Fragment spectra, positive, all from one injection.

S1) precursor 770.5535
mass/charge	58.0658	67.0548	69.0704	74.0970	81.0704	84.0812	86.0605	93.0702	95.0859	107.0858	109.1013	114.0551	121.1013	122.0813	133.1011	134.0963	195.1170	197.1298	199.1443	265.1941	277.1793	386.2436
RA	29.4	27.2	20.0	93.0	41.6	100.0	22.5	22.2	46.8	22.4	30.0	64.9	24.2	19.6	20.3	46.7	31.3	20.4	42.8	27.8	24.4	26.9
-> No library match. No confident formula. Small ions: 134.0963 C9H12N+, 122.0813 C4H12NO3+, 114.0551 C5H8NO2+, 109.1013 C8H13+, 107.0858 C8H11+, 95.0859 C7H11+, 93.0702 C7H9+, 86.0605 C4H8NO+, 84.0812 C5H10N+, 81.0704 C6H9+, 74.0970 C4H12N+, 69.0704 C5H9+. RT 9.1 min.

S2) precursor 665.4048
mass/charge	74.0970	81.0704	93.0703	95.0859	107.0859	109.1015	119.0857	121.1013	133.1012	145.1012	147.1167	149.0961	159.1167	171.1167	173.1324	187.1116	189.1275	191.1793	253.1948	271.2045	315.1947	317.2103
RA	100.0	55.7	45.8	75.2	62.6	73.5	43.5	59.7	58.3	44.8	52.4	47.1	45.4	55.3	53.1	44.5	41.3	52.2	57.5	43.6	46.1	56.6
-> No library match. No confident formula. Small ions: 119.0857 C9H11+, 109.1015 C8H13+, 107.0859 C8H11+, 95.0859 C7H11+, 93.0703 C7H9+, 81.0704 C6H9+. RT 9.3 min.

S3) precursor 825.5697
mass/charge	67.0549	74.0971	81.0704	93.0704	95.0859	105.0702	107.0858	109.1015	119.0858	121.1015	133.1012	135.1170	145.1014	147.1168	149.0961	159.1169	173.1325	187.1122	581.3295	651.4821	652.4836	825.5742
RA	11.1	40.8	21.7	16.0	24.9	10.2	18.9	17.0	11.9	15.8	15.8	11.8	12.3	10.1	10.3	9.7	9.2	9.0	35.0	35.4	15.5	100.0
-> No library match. No confident formula. Small ions: 119.0858 C9H11+, 109.1015 C8H13+, 107.0858 C8H11+, 105.0702 C8H9+, 95.0859 C7H11+, 93.0704 C7H9+, 81.0704 C6H9+. RT 9.3 min.

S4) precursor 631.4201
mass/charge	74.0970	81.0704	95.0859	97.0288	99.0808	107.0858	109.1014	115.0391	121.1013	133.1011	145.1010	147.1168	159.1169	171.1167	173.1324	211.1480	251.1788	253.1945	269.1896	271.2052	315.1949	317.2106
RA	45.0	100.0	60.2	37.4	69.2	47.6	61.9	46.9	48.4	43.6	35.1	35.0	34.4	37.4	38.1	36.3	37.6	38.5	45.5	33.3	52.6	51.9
label	-	C6H9+	C7H11+	C5H5O2+	C6H11O+	C8H11+	C8H13+	C5H7O3+	-	-	-	-	-	-	-	C16H19+	C19H23+	C19H25+	C19H25O+	C19H27O+	C20H27O3+	C20H29O3+
-> Ion formula probably C37H59O8+. Confidence 0.64. RT 9.1 min.

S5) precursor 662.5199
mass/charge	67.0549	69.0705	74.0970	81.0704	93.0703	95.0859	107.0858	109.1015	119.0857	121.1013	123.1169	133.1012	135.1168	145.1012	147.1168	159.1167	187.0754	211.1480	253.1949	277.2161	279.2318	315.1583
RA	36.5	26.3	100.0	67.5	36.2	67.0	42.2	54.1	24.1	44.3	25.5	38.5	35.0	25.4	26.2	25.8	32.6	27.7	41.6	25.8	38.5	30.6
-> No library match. No confident formula. Small ions: 119.0857 C9H11+, 109.1015 C8H13+, 107.0858 C8H11+, 95.0859 C7H11+, 93.0703 C7H9+, 81.0704 C6H9+. RT 9.1 min.

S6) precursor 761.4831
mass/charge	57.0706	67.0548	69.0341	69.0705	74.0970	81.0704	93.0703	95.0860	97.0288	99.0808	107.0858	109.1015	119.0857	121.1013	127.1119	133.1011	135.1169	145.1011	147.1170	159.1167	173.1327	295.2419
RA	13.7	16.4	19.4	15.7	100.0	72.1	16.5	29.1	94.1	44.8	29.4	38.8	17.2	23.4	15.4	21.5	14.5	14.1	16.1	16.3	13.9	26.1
label	C4H9+	C5H7+	C4H5O+	C5H9+	-	C6H9+	C7H9+	C7H11+	C5H5O2+	C6H11O+	C8H11+	C8H13+	C9H11+	-	C8H15O+	-	-	-	-	-	-	C22H31+
-> Ion formula probably C43H69O11+. This ion alone may not settle the call. Confidence 0.84. RT 9.1 min.

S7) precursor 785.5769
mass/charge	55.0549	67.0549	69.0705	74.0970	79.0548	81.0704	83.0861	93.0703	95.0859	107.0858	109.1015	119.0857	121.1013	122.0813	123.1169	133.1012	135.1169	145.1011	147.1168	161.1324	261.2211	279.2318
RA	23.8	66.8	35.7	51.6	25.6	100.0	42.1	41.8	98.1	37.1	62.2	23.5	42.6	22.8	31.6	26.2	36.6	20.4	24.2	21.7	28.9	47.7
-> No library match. No confident formula. Small ions: 161.1324 C12H17+, 122.0813 C4H12NO3+, 119.0857 C9H11+, 109.1015 C8H13+, 107.0858 C8H11+, 95.0859 C7H11+, 93.0703 C7H9+, 83.0861 C6H11+, 81.0704 C6H9+, 79.0548 C6H7+. RT 9.3 min.

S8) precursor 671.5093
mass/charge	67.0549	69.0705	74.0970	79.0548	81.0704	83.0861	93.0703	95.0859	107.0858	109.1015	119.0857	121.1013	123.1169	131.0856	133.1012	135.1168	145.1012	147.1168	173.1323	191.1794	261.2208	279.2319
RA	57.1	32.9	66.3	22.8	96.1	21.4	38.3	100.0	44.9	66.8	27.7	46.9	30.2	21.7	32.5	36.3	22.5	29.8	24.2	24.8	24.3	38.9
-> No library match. No confident formula. Small ions: 119.0857 C9H11+, 109.1015 C8H13+, 107.0858 C8H11+, 95.0859 C7H11+, 93.0703 C7H9+, 83.0861 C6H11+, 81.0704 C6H9+. RT 9.2 min.

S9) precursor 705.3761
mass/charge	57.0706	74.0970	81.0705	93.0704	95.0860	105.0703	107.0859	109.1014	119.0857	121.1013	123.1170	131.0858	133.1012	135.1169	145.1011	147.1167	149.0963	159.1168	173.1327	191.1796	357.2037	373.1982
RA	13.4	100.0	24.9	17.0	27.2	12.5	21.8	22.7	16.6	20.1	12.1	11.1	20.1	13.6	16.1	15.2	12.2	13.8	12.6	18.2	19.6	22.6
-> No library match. No confident formula. Small ions: 119.0857 C9H11+, 109.1014 C8H13+, 107.0859 C8H11+, 105.0703 C8H9+, 95.0860 C7H11+, 93.0704 C7H9+. RT 9.3 min.

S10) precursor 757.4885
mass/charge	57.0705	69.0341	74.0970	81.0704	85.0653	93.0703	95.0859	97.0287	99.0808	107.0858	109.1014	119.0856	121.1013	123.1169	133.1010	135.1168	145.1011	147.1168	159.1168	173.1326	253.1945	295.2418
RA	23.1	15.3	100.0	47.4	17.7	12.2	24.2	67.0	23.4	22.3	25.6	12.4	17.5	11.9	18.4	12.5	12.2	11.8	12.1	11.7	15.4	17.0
label	C4H9+	C4H5O+	-	C6H9+	C5H9O+	C7H9+	C7H11+	C5H5O2+	C6H11O+	C8H11+	C8H13+	C9H11+	-	-	-	-	-	-	-	-	C19H25+	C22H31+
-> Ion formula probably C44H69O10+. Confidence 0.52. RT 9.3 min.

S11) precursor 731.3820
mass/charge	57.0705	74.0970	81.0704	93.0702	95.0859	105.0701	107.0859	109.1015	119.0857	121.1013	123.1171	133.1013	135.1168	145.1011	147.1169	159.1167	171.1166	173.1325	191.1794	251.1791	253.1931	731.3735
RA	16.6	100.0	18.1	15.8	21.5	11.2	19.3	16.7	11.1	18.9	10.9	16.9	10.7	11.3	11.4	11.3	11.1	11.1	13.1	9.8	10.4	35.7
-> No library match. No confident formula. Small ions: 119.0857 C9H11+, 109.1015 C8H13+, 107.0859 C8H11+, 105.0701 C8H9+, 95.0859 C7H11+, 93.0702 C7H9+, 81.0704 C6H9+. RT 9.3 min.

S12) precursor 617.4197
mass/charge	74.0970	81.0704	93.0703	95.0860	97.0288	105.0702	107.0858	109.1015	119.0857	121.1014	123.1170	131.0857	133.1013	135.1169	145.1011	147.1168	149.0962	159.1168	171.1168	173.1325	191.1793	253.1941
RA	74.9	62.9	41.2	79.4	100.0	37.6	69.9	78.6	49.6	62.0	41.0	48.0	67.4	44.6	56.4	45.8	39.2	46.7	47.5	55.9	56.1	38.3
label	-	C6H9+	C7H9+	C7H11+	C5H5O2+	C8H9+	C8H11+	C8H13+	C9H11+	-	-	-	-	-	-	-	-	-	-	-	C14H23+	-
-> Ion formula probably C40H57O5+. This spectrum alone may not be enough to confirm it. Confidence 0.62. RT 9.1 min.

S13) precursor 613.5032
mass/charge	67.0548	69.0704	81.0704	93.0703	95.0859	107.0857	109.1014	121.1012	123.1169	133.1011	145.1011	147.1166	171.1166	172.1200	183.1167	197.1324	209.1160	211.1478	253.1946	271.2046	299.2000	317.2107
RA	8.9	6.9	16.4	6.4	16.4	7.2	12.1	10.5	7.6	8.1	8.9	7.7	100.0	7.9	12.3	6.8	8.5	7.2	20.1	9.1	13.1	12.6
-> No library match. No confident formula. Small ions: 109.1014 C8H13+, 107.0857 C8H11+, 95.0859 C7H11+, 93.0703 C7H9+, 81.0704 C6H9+, 69.0704 C5H9+. RT 9.2 min.

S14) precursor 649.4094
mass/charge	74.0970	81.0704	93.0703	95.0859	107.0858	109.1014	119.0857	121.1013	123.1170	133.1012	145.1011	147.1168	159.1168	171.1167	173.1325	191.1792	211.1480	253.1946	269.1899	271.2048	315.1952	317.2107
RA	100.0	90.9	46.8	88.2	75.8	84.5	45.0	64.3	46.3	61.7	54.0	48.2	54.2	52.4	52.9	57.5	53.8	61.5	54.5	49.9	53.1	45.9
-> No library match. No confident formula. Small ions: 119.0857 C9H11+, 109.1014 C8H13+, 107.0858 C8H11+, 95.0859 C7H11+, 93.0703 C7H9+, 81.0704 C6H9+, 74.0970 C4H12N+. RT 9.1 min.

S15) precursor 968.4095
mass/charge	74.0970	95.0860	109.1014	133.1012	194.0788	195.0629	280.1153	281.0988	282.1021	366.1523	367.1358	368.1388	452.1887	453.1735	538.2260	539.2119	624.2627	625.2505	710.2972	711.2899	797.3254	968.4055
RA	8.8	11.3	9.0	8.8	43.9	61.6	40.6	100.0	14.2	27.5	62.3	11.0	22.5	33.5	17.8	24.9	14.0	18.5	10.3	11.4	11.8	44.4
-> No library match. No confident formula. Small ions: 109.1014 C8H13+, 95.0860 C7H11+. RT 9.2 min.

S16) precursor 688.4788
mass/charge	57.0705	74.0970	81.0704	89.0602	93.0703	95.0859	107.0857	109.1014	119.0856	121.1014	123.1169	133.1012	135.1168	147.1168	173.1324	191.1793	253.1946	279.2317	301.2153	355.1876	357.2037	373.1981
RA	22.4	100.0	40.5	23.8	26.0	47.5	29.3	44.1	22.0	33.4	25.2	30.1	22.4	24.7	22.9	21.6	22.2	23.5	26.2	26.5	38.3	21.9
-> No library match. No confident formula. Small ions: 119.0856 C9H11+, 109.1014 C8H13+, 107.0857 C8H11+, 95.0859 C7H11+, 93.0703 C7H9+, 89.0602 C4H9O2+, 81.0704 C6H9+, 74.0970 C4H12N+. RT 9.1 min.

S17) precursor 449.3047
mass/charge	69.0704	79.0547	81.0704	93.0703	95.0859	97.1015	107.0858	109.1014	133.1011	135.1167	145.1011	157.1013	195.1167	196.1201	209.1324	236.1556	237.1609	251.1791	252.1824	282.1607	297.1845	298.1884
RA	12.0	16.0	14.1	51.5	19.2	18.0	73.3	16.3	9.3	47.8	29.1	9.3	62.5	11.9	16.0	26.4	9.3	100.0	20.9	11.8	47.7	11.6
label	C5H9+	C6H7+	C6H9+	C7H9+	C7H11+	C7H13+	C8H11+	C8H13+	-	-	-	-	C15H15+	-	C16H17+	C18H20+•	-	C19H23+	-	-	C20H25O2+	-
-> Ion formula C30H41O3+; adduct and structure open. This scan alone may not settle the call. Confidence 0.95. RT 9.3 min.

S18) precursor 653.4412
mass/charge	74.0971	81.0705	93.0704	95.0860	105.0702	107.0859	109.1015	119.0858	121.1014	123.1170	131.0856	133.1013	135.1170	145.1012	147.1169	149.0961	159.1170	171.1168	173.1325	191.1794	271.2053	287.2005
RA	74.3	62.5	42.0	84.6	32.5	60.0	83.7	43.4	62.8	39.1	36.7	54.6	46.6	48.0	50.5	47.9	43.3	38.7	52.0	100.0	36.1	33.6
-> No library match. No confident formula. Small ions: 119.0858 C9H11+, 109.1015 C8H13+, 107.0859 C8H11+, 105.0702 C8H9+, 95.0860 C7H11+, 93.0704 C7H9+. RT 9.2 min.

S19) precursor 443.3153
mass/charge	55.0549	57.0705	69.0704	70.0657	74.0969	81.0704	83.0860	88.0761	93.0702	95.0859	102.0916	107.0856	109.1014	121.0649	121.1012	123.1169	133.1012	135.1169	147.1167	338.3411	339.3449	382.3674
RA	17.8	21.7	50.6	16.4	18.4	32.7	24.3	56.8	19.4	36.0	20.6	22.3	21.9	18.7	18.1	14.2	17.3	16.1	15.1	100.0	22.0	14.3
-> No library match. No confident formula. Small ions: 121.0649 C8H9O+, 109.1014 C8H13+, 107.0856 C8H11+, 102.0916 C5H12NO+, 95.0859 C7H11+, 93.0702 C7H9+, 88.0761 C4H10NO+, 83.0860 C6H11+, 81.0704 C6H9+, 74.0969 C4H12N+, 70.0657 C4H8N+. RT 9.3 min.

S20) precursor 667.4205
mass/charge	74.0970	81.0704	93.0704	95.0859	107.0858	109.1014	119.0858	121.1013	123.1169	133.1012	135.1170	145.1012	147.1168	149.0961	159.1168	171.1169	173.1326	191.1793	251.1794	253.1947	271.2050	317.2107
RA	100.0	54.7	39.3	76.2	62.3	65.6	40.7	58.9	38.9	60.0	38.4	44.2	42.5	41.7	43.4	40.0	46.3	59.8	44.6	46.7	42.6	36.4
label	-	C6H9+	C7H9+	C7H11+	C8H11+	C8H13+	C9H11+	-	-	-	-	-	-	-	-	-	-	C14H23+	C19H23+	C19H25+	C19H27O+	C20H29O3+
-> Ion formula C40H59O8+; adduct and structure open. This ion alone may not settle the call. Confidence 0.93. RT 9.3 min.

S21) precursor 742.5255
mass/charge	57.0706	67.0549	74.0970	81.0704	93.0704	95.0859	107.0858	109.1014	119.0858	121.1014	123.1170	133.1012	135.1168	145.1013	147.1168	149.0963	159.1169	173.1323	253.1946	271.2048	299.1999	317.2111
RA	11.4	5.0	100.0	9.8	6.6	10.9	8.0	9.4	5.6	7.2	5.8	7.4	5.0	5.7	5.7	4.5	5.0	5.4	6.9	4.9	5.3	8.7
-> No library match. No confident formula. Small ions: 119.0858 C9H11+, 109.1014 C8H13+, 107.0858 C8H11+, 95.0859 C7H11+, 93.0704 C7H9+, 81.0704 C6H9+. RT 9.3 min.

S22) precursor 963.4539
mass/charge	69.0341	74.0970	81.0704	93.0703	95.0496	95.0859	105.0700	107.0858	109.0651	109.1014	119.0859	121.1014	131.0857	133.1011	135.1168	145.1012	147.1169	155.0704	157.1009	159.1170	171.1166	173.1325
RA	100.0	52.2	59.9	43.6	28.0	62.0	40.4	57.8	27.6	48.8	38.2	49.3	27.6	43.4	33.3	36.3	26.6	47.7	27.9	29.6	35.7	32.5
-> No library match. No confident formula. Small ions: 155.0704 C8H11O3+, 119.0859 C9H11+, 109.1014 C8H13+, 109.0651 C7H9O+, 107.0858 C8H11+, 105.0700 C8H9+, 95.0859 C7H11+, 95.0496 C6H7O+, 93.0703 C7H9+, 81.0704 C6H9+. RT 9.2 min.

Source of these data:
Source given for the study: environmental samples
Acquired on: Q Exactive HF
Preparation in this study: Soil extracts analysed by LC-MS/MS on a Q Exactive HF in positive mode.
Method: positive mode LC-MS/MS, Q Exactive HF
Material: forest soil
Setting: forest
Data set: Tuebingen Forest Soil Meta-Metabolome
